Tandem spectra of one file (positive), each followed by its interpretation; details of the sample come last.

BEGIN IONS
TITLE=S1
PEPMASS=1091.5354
109.1021 51 C8H13+
127.0393 132 C6H7O3+
129.0547 58 C6H9O3+
136.0760 81
145.0496 143 C6H9O4+
147.0652 57 C6H11O4+
203.1765 59
217.1971 76
299.1796 70 C23H23+
367.3350 49
405.3517 105 C30H45+
423.3610 165
424.3661 49
482.2352 76
482.7342 49
491.2393 56
491.7439 62
507.1355 359
508.1420 64
563.2737 56
564.2657 48
567.4003 51
568.4100 51
635.2864 53
651.3376 59
703.4231 51
765.9592 52
835.4002 49
871.4504 69
963.4553 104
964.4465 82
964.5015 51
965.4473 52
981.4669 90
982.4664 50 C47H75NaO20+•
1091.5319 999 precursor
END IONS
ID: [M+Na]+ of C54H84O21; probably Soyasaponin bg, CC1=C(O)C(=O)CC(OC2CC(C)(C)CC3C4=CCC5C6(C)CCC(OC7OC(C(=O)O)C(O)C(O)C7OC7OC(CO)C(O)C(O)C7OC7OC(C)C(O)C(O)C7O)C(C)(CO)C6CCC5(C)C4(C)CCC23C)O1 or a near isomer. Observed at 438 s.
Structure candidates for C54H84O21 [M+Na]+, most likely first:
- Soyasaponin bg, CC1=C(O)C(=O)CC(OC2CC(C)(C)CC3C4=CCC5C6(C)CCC(OC7OC(C(=O)O)C(O)C(O)C7OC7OC(CO)C(O)C(O)C7OC7OC(C)C(O)C(O)C7O)C(C)(CO)C6CCC5(C)C4(C)CCC23C)O1: 0.47
- none of these: 0.53

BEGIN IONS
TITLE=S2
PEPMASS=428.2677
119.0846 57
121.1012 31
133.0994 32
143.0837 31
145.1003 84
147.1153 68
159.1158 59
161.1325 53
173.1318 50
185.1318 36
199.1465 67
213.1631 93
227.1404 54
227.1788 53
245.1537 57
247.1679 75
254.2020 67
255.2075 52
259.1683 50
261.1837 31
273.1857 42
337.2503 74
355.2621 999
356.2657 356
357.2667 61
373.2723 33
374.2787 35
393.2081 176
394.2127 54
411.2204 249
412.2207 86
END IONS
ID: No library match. Formula: undetermined. Low-mass fragments fit 173.1318 C13H17+, 161.1325 C12H17+, 145.1003 C11H13+, 119.0846 C9H11+. Observed at 415 s.

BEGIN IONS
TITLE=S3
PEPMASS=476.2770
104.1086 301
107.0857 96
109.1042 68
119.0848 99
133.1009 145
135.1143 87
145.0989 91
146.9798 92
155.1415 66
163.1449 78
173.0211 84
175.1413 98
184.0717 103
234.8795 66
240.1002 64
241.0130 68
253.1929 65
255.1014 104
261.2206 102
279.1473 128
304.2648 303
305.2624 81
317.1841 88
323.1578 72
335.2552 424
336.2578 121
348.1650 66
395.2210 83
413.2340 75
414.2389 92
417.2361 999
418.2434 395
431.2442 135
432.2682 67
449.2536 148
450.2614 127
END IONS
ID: Best ion formula, uncertain: C23H43NO7P+. Observed at 484 s.

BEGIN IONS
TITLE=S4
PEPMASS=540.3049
95.0835 43
104.1063 225 C5H14NO+
109.1008 33
124.9935 31
146.9810 242 C2H5NaO4P+
184.0724 448
335.2589 160 C21H35O3+
336.2617 69
357.2503 30
433.2003 37
437.2067 54 C21H35NaO6P+
438.2100 30
442.3417 34
450.2713 30
453.1698 34
481.2330 999 C23H39NaO7P+ (loss of C3H9N)
482.2335 368
483.2413 70
540.3035 145 precursor
END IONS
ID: Likely the lipid LPC 18:3 (C26H48NO7P, [M+Na]+). Observed at 486 s.

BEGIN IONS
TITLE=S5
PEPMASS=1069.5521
127.0396 84 C6H7O3+
129.0550 35
141.0179 66 C6H5O4+
145.0493 257 C6H9O4+
147.0649 58 C6H11O4+
159.0289 44 C6H7O5+
163.0590 41 C6H11O5+
163.1489 32
177.1628 41 C13H21+
189.1635 41 C14H21+
191.1792 33
201.1636 65 C15H21+
203.1790 77 C15H23+
205.1588 37
207.1723 47
217.1947 104 C16H25+
229.1928 33
365.3199 46 C27H41+
405.3503 243 C30H45+
406.3534 80
423.3617 999 C30H47O+
424.3643 328
425.3662 48
441.3696 67 C30H49O2+
567.4021 167
568.4061 61
581.3808 72
599.3907 70 C36H55O7+
600.3941 47
725.4223 32
END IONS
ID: [M+H]+ of C54H84O21; probably Soyasaponin bg, CC1=C(O)C(=O)CC(OC2CC(C)(C)CC3C4=CCC5C6(C)CCC(OC7OC(C(=O)O)C(O)C(O)C7OC7OC(CO)C(O)C(O)C7OC7OC(C)C(O)C(O)C7O)C(C)(CO)C6CCC5(C)C4(C)CCC23C)O1 or a near isomer. Observed at 439 s.
Structure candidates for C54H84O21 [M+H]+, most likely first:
- Soyasaponin bg, CC1=C(O)C(=O)CC(OC2CC(C)(C)CC3C4=CCC5C6(C)CCC(OC7OC(C(=O)O)C(O)C(O)C7OC7OC(CO)C(O)C(O)C7OC7OC(C)C(O)C(O)C7O)C(C)(CO)C6CCC5(C)C4(C)CCC23C)O1: 0.72
- none of these: 0.28

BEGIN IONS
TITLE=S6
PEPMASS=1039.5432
109.1000 42 C8H13+
127.0385 112 C6H7O3+
129.0542 52 C6H9O3+
141.0192 74
145.0496 289 C6H9O4+
147.0670 44
149.1327 39
159.0275 37
177.1642 37
179.1807 35
189.1638 48 C14H21+
191.1786 60 C14H23+
201.1637 59 C15H21+
203.1792 63 C15H23+
205.1559 34
215.1776 34
217.1948 131 C16H25+
227.1781 31
257.2230 41
297.2594 35
305.0853 51 C12H17O9+
365.3162 45
405.3506 213 C30H45+
406.3533 79
423.3619 999 C30H47O+
424.3649 294
425.3688 59
441.3777 96
442.3750 34
549.3949 33
567.4023 129
568.4090 69
581.3818 90 C36H53O6+
582.3843 42
599.3951 88
600.4012 50
END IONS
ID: [M+H]+ of C53H82O20; probably 3-Rha(1-2)Ara(1-2)GluA-22-DDMP Soyasaponenol B (NMR), CC1=C(O)C(=O)CC(OC2CC(C)(C)CC3C4=CCC5C6(C)CCC(OC7OC(C(=O)O)C(O)C(O)C7OC7OCC(O)C(O)C7OC7OC(C)C(O)C(O)C7O)C(C)(CO)C6CCC5(C)C4(C)CCC23C)O1 or a near isomer. Likely class: Organooxygen compounds. Observed at 447 s.
Structure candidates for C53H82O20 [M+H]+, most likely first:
- 3-Rha(1-2)Ara(1-2)GluA-22-DDMP Soyasaponenol B (NMR), CC1=C(O)C(=O)CC(OC2CC(C)(C)CC3C4=CCC5C6(C)CCC(OC7OC(C(=O)O)C(O)C(O)C7OC7OCC(O)C(O)C7OC7OC(C)C(O)C(O)C7O)C(C)(CO)C6CCC5(C)C4(C)CCC23C)O1: 0.79
- none of these: 0.21

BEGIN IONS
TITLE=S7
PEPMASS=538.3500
95.0853 38
104.1072 144 C5H14NO+
105.1105 68
109.0328 38
109.0994 35
129.0578 39
145.0316 43
184.0734 999 C5H15NO4P+
185.0714 58
229.1258 36
240.1733 43
244.1406 54
258.1077 42
259.2377 37
295.1406 35
300.0674 35
319.2039 38
343.0370 44
355.2593 50 C17H40O5P+
357.6764 37
367.3313 39
395.0948 37
410.2139 46
445.2315 47
447.2475 60
465.2551 65
466.2605 37
495.3059 172 C24H48O8P+ (loss of C2H5N)
496.3261 70
502.2285 40
507.3830 42
518.3219 78
520.2247 38
520.3290 54
536.2584 37
538.3479 152 precursor
END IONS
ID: Likely formula C26H52NO8P ([M+H]+, ion C26H53NO8P+). Likely class: Glycerophospholipids. Observed at 431 s.

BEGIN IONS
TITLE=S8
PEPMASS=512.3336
104.1073 353 C5H14NO+
105.1160 39
125.0021 62
136.0808 40
143.0135 42
166.0640 90 C12H8N+
184.0728 999 C5H15NO4P+
185.0753 72
186.0746 44
201.1661 40
210.1443 37
239.0429 38
241.9998 37
245.0217 37
251.1752 37
258.1064 86
279.1434 43
284.3044 38
310.0157 41
311.2569 65 C19H35O3+
314.1186 38
319.1850 42
329.2655 62
330.2644 47 C18H36NO4+
348.6557 42
353.7018 39
357.2885 47
411.1903 40
425.3381 37
426.7307 45
455.2211 58
461.2500 43
494.3237 71 C24H49NO7P+ (loss of H2O)
495.3262 40
510.2890 42
512.3311 427 precursor
END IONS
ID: Likely formula C24H50NO8P ([M+H]+, ion C24H51NO8P+). Likely class: Glycerophospholipids. Observed at 486 s.

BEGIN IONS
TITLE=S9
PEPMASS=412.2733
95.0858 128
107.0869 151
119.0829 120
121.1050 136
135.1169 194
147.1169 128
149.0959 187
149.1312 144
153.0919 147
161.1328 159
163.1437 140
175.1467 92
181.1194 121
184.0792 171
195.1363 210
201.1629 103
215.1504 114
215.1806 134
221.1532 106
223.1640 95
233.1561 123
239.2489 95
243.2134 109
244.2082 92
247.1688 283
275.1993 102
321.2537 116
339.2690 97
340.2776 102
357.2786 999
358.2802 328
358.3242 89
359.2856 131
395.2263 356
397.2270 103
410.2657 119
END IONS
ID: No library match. Formula: undetermined. Low-mass fragments fit 163.1437 C7H19N2O2+, 161.1328 C12H17+, 147.1169 C11H15+, 135.1169 C10H15+, 95.0858 C7H11+. Observed at 478 s.

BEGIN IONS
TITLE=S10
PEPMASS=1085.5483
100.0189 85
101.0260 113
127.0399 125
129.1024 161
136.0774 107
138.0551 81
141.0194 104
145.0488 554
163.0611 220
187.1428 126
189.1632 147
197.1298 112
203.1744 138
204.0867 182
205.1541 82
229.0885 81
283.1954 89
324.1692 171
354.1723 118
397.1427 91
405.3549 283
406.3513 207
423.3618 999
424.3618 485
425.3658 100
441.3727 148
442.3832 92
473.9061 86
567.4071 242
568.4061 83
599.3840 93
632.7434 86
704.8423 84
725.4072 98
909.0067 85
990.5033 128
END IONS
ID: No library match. Formula: undetermined. Low-mass fragments fit 138.0551 C7H8NO2+. Observed at 436 s.

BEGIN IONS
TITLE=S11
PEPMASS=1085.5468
109.0989 114
114.0541 65
127.0409 159
129.1032 71
141.0186 84 C6H5O4+
145.0483 289 C6H9O4+
146.0882 71
149.1344 92
163.0617 119
164.0593 67
177.0364 74
189.1627 119 C14H21+
193.1578 72 C13H21O+
201.1645 95 C15H21+
203.1789 109 C15H23+
215.1735 67
217.1539 76
217.1937 203 C16H25+
229.1941 70 C17H25+
313.1562 63 C23H21O+
339.0872 79 C19H15O6+
366.3221 92
405.3483 131 C30H45+
406.3548 119
407.3556 89
423.3621 999 C30H47O+
424.3661 266
425.3650 70
441.3660 101
442.3725 80
463.1923 68 C31H27O4+
567.3998 180
581.3758 71
599.3900 197 C36H55O7+
726.4174 65
846.7178 93
END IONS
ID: [M+H]+ of C54H84O22; a weak lead is CC1=C(O)C(=O)CC(OC2CC(C)(C)CC3C4=CCC5C6(C)CCC(OC7OC(C(=O)O)C(O)C(O)C7OC7OC(CO)C(O)C(O)C7OC7OC(CO)C(O)C(O)C7O)C(C)(CO)C6CCC5(C)C4(C)CCC23C)O1 or something close to it. Likely class: Prenol lipids. Observed at 434 s.
Structure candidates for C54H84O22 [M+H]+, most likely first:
- CC1=C(O)C(=O)CC(OC2CC(C)(C)CC3C4=CCC5C6(C)CCC(OC7OC(C(=O)O)C(O)C(O)C7OC7OC(CO)C(O)C(O)C7OC7OC(CO)C(O)C(O)C7O)C(C)(CO)C6CCC5(C)C4(C)CCC23C)O1: 0.66
- CC1=C(O)C(=O)CC(OC23CCC(C)(C)CC2C2=CCC4C5(C)CCC(OC6OC(C(=O)O)C(O)C(O)C6OC6OC(CO)C(O)C(O)C6OC6OC(CO)C(O)C(O)C6O)C(C)(CO)C5CCC4(C)C2(C)CC3C)O1: 0.07
- none of these: 0.27

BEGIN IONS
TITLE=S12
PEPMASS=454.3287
95.0830 53
98.9833 70 H4O4P+
104.1071 861 C5H14NO+
105.1118 80
107.0844 91 C8H11+
109.1054 44
120.0852 92
124.9995 499 C2H6O4P+
135.1169 105 C10H15+
145.1001 58 C11H13+
147.1198 74
149.1338 44
159.1181 64
161.1313 72 C12H17+
163.1483 62 C12H19+
166.0601 82
184.0718 999 C5H15NO4P+
185.0746 90
187.1485 50 C14H19+
191.1379 45
199.1466 47 C15H19+
203.1770 52
213.1641 50 C16H21+
214.9840 42
215.1776 42
243.1727 73 C17H23O+
243.2106 54 C18H27+
261.1827 69
285.2381 121
287.1968 43
301.2097 54
357.2753 59
415.2819 352
433.2988 67
436.3230 65
454.3279 571 precursor
END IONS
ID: A weak lead: LPC O-14:0, C22H48NO6P, [M+H]+. This scan alone may not settle the call. Observed at 484 s.

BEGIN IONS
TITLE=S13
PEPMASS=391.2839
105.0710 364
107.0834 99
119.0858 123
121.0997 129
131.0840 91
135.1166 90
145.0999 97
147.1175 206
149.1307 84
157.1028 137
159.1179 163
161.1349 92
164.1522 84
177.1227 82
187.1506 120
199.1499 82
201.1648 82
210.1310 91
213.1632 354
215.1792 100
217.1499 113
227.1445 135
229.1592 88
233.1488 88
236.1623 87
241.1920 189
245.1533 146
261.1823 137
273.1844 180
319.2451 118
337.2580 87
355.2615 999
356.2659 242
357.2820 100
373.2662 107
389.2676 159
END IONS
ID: The ion is C24H39O4+. This scan alone may not settle the call. Observed at 424 s.

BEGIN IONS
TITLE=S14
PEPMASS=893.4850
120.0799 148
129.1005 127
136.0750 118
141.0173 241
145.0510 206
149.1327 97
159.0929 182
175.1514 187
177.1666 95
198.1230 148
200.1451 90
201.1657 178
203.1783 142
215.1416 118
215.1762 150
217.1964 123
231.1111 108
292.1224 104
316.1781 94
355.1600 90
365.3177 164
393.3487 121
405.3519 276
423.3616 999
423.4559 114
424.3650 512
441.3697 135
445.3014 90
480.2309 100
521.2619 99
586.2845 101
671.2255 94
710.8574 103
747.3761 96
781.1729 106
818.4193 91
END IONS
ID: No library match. Formula: undetermined. Low-mass fragments fit 149.1327 C11H17+. Observed at 457 s.

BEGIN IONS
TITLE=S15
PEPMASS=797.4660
139.1114 83 C9H15O+
141.0186 470 C6H5O4+
145.0478 90
147.1180 88
149.1300 102
159.0271 180
161.1308 163
163.0597 201 C6H11O5+
163.1480 190 C12H19+
175.1485 85 C13H19+
177.1638 182 C13H21+
189.1635 122 C14H21+
201.1640 130 C15H21+
203.1786 295 C15H23+
207.1766 85
215.1810 97
217.1934 211 C16H25+
219.1717 110
221.1892 231 C15H25O+
233.1899 101 C16H25O+
247.2061 127 C17H27O+
255.2101 97 C19H27+
275.2380 107 C19H31O+
315.2691 126 C22H35O+
355.2628 353 C24H35O2+
357.2781 132 C24H37O2+
373.2704 162
405.3514 215 C30H45+
406.3514 97
423.3614 999 C30H47O+
424.3635 428
425.3718 97
441.3718 962 C30H49O2+
442.3768 205
599.3931 155 C36H55O7+
600.3918 93
END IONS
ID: [M+H]+ of C42H68O14; a weak lead is Soyasaponin III, CC1(C)CC(O)C2(C)CCC3(C)C(=CCC4C5(C)CCC(OC6OC(C(=O)O)C(O)C(O)C6OC6OC(CO)C(O)C(O)C6O)C(C)(CO)C5CCC43C)C2C1 or something close to it. Likely class: Prenol lipids. Observed at 427 s.
Structure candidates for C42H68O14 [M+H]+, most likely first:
- Soyasaponin III, CC1(C)CC(O)C2(C)CCC3(C)C(=CCC4C5(C)CCC(OC6OC(C(=O)O)C(O)C(O)C6OC6OC(CO)C(O)C(O)C6O)C(C)(CO)C5CCC43C)C2C1: 0.67
- CC1(C)CC2C3=CCC4C5(C)CCC(OC6OC(C(=O)O)C(O)C(O)C6OC6OC(CO)C(O)C(O)C6O)C(C)(CO)C5CCC4(C)C3(C)CCC2(C)CC1O: 0.07
- none of these: 0.26

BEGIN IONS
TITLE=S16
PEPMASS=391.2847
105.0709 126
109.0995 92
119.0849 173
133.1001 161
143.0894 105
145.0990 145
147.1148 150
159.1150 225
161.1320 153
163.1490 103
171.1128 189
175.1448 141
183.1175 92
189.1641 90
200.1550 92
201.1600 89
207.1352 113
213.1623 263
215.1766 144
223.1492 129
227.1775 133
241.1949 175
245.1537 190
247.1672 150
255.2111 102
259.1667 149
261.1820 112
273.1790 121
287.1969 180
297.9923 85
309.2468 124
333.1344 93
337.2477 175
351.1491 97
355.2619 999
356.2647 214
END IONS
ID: The ion is C24H39O4+. This scan alone may not settle the call. Observed at 422 s.

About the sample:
Source: Mus musculus
Instrument: maXis
Preparation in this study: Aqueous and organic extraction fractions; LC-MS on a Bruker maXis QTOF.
Extract: aqueous
Data set: Mouse dataset
MassIVE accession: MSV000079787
